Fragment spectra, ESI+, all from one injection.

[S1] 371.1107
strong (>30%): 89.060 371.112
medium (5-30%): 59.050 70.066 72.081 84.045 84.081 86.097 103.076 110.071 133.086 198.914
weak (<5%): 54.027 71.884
Small ions: 110.071 C5H8N3+, 103.076 C5H11O2+, 89.060 C4H9O2+, 86.097 C5H12N+, 84.081 C5H10N+, 84.045 C4H6NO+, 72.081 C4H10N+, 70.066 C4H8N+, 59.050 C3H7O+. Tentative formulas, best first: C16H15N6O5+ 0.22. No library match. Elutes at 174 s.

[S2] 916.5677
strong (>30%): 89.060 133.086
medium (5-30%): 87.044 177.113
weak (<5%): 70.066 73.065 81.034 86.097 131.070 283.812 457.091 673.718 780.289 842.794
[M+NH4]+ of C40H82O21, probably OCCOCCOCCOCCOCCOCCOCCOCCOCCOCCOCCOCCOCCOCCOCCOCCOCCOCCOCCOCCO. Class: Organooxygen compounds. Estimated probability 0.75. Elutes at 209 s.
Assigned peaks: 177.113 C8H17O4+ (*CCOCCOCCOCCO); 133.086 C6H13O3+ (*CCOCCOCCO); 89.060 C4H9O2+ (*CCOCCO); 87.044 C4H7O2+
Possible structures for C40H82O21 [M+NH4]+ (probability): OCCOCCOCCOCCOCCOCCOCCOCCOCCOCCOCCOCCOCCOCCOCCOCCOCCOCCOCCOCCO, p=0.75; not listed, p=0.25

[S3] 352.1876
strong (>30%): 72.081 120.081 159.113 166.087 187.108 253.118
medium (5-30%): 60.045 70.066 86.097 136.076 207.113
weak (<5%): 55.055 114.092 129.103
Likely Val-Ser-Phe, CC(C)C(N)C(=O)NC(CO)C(=O)NC(Cc1ccccc1)C(=O)O or a close isomer (C17H25N3O5, [M+H]+). Class: Polypeptides. Estimated probability 0.74. Elutes at 150 s.
Assigned peaks: 253.118 C12H17N2O4+ (C5H9NO lost); 207.113 C11H15N2O2+ (C6H11NO3 lost); 187.108 C8H15N2O3+ (C9H11NO2 lost); 166.087 C9H12NO2+ (C8H14N2O3 lost); 159.113 C7H15N2O2+ (C10H11NO3 lost); 136.076 C8H10NO+; 129.103 C6H13N2O+; 120.081 C8H10N+; 114.092 C6H12NO+; 86.097 C5H12N+; 72.081 C4H10N+; 70.066 C4H8N+; 60.045 C2H6NO+; 55.055 C4H7+
Possible structures for C17H25N3O5 [M+H]+ (probability): Val-Ser-Phe, CC(C)C(N)C(=O)NC(CO)C(=O)NC(Cc1ccccc1)C(=O)O, p=0.74; not listed, p=0.26

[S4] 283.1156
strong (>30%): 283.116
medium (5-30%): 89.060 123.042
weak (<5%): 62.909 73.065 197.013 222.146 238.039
Best ion formula, uncertain: C12H20NaO6+. Estimated probability 0.85. Elutes at 176 s.
Assigned peaks: 283.116 C12H20NaO6+ (precursor); 123.042 C5H8NaO2+ (C7H12O4 lost); 89.060 C4H9O2+ (C8H11NaO4 lost); 73.065 C4H9O+

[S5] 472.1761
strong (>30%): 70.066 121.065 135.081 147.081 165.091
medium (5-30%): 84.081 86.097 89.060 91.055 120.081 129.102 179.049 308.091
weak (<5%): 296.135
Small ions: 135.081 C9H11O+, 121.065 C8H9O+, 120.081 C8H10N+, 91.055 C7H7+, 89.060 C4H9O2+, 86.097 C5H12N+, 84.081 C5H10N+, 70.066 C4H8N+. Tentative formulas, best first: C20H30N3O8S+ 0.09. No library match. Elutes at 153 s.

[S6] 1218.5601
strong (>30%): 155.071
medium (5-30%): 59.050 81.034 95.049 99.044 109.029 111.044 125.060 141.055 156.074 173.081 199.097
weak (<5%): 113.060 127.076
Small ions: 173.081 C8H13O4+, 155.071 C8H11O3+, 141.055 C7H9O3+, 125.060 C7H9O2+, 111.044 C6H7O2+, 109.029 C6H5O2+, 99.044 C5H7O2+, 95.049 C6H7O+, 81.034 C5H5O+, 59.050 C3H7O+. No confident formula. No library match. Elutes at 296 s.

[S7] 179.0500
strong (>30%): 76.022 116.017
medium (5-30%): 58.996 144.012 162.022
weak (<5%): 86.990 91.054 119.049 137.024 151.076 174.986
Tentatively Cys-gly, NC(CS)C(=O)NCC(=O)O or a related isomer (C5H10N2O3S, [M+H]+). Class: Carboxylic acids and derivatives. Estimated probability 0.51. Elutes at 134 s.
Assigned peaks: 162.022 C5H8NO3S+ (NH3 lost); 144.012 C5H6NO2S+ (H2O + NH3 lost); 116.017 C4H6NOS+ (CH5NO2 lost); 86.990 C3H3OS+ (C2H8N2O2 lost); 76.022 C2H6NS+ (C3H5NO3 lost); 58.996 C2H3S+ (C3H8N2O3 lost)
Possible structures for C5H10N2O3S [M+H]+ (probability): Cys-gly, NC(CS)C(=O)NCC(=O)O, p=0.51; formamidomethyl (2R)-2-amino-3-sulfanylpropanoate, NC(CS)C(=O)OCNC=O, p=0.04; not listed, p=0.45

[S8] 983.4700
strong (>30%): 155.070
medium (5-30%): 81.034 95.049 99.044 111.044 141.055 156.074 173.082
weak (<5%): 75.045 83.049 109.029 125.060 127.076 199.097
Small ions: 155.070 C8H11O3+, 141.055 C7H9O3+, 111.044 C6H7O2+, 99.044 C5H7O2+, 95.049 C6H7O+, 81.034 C5H5O+. No confident formula. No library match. Elutes at 281 s.

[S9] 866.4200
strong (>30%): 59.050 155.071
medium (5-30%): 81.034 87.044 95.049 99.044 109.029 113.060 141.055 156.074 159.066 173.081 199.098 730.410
Small ions: 173.081 C8H13O4+, 159.066 C8H7N4+, 155.071 C8H11O3+, 141.055 C7H9O3+, 113.060 C6H9O2+, 109.029 C6H5O2+, 99.044 C5H7O2+, 95.049 C6H7O+, 87.044 C4H7O2+, 81.034 C5H5O+, 59.050 C3H7O+. No confident formula. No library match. Elutes at 321 s.

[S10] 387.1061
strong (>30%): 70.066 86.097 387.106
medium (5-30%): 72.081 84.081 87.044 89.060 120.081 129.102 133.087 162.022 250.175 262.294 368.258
Small ions: 133.087 C6H13O3+, 129.102 C6H13N2O+, 120.081 C8H10N+, 89.060 C4H9O2+, 87.044 C4H7O2+, 86.097 C5H12N+, 84.081 C5H10N+, 72.081 C4H10N+, 70.066 C4H8N+. No confident formula. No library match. Elutes at 154 s.

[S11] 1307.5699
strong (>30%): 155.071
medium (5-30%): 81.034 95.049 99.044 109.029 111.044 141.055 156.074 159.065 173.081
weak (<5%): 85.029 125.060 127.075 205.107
Small ions: 173.081 C8H13O4+, 159.065 C7H11O4+, 155.071 C8H11O3+, 141.055 C7H9O3+, 111.044 C6H7O2+, 109.029 C6H5O2+, 99.044 C5H7O2+, 95.049 C6H7O+, 81.034 C5H5O+. No confident formula. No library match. Elutes at 291 s.

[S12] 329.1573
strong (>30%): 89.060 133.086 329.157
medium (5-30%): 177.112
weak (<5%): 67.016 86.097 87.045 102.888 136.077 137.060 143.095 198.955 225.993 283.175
Tentative formulas, best first: C14H26NaO7+ 0.62. The first would be C14H26O7 as [M+Na]+. If C14H26NaO7+: fragments: 177.112 C8H17O4+, 137.060 C8H9O2+, 133.086 C6H13O3+, 89.060 C4H9O2+. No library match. Elutes at 186 s.

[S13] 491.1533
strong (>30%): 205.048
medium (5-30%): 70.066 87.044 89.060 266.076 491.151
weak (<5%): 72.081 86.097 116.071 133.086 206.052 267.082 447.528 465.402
Small ions: 89.060 C4H9O2+, 87.044 C4H7O2+, 70.066 C4H8N+. No confident formula. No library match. Elutes at 156 s.

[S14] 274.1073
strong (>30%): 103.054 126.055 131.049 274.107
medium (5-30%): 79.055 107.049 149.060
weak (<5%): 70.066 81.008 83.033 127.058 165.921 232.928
Ion formula C15H16NO4+; adduct and structure open. A better scan would help confirm this. Estimated probability 0.94. Elutes at 166 s.
Assigned peaks: 274.107 C15H16NO4+ (precursor); 149.060 C9H9O2+ (C6H7NO2 lost); 131.049 C9H7O+ (C6H9NO3 lost); 126.055 C6H8NO2+ (C9H8O2 lost); 107.049 C7H7O+ (C8H9NO3 lost); 103.054 C8H7+ (C7H9NO4 lost); 79.055 C6H7+ (C9H9NO4 lost)
Possible structures for C15H15NO4 [M+H]+ (probability): Cc1cc(O)cc(=O)n1C(Cc1ccccc1)C(=O)O, p=0.15; Cc1c(O)c(=O)ccn1C(Cc1ccccc1)C(=O)O, p=0.13; not listed, p=0.72

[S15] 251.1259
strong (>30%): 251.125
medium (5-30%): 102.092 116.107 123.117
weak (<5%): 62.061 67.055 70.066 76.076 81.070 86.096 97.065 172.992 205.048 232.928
Small ions: 123.117 C9H15+, 116.107 C6H14NO+, 102.092 C5H12NO+, 97.065 C6H9O+, 86.096 C5H12N+, 81.070 C6H9+, 76.076 C3H10NO+, 70.066 C4H8N+, 67.055 C5H7+, 62.061 C2H8NO+. No confident formula. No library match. Elutes at 137 s.

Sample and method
Sample origin: Homo sapiens
MS platform: Q Exactive
Preparation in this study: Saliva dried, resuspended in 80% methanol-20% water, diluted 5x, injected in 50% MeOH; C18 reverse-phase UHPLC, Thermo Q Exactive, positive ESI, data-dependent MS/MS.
Extract: 80% methanol
Material: saliva
Time: 12:00 h
Dataset: SEED - Saliva Dataset
Tags: saliva, human, SEED
